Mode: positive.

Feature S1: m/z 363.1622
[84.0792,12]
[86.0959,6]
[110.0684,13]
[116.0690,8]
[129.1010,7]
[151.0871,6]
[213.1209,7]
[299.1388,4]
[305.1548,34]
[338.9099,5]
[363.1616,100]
By mass alone: 129.1010 C6H13N2O+, 116.0690 C5H10NO2+, 86.0959 C5H12N+, 84.0792 C5H10N+. Commonly read as 86.0959 (leucine or isoleucine immonium), 84.0792 (lysine or pipecolate immonium), though other structures fit. Retention 2.6 min.

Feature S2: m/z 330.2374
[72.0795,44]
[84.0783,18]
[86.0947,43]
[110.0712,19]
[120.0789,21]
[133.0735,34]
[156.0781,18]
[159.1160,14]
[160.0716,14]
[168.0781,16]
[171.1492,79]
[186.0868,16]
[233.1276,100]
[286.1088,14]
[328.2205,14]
By mass alone: 120.0789 C8H10N+, 86.0947 C5H12N+, 72.0795 C4H10N+. Commonly read as 120.0789 (phenylalanine immonium), 86.0947 (leucine or isoleucine immonium), though other structures fit. Retention 2.9 min.

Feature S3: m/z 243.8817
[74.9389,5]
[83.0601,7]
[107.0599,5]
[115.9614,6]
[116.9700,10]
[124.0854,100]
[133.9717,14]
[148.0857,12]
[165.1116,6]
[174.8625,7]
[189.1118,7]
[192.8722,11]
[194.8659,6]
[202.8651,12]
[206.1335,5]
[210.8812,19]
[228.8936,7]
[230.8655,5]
No annotation. Retention 10.0 min.

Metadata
Sample origin: Mus musculus
Acquired on: maXis
Treatment: activating DREADD virus with C21
Material: feces
Genotype: TH-Cre
Time: day 9 of C21
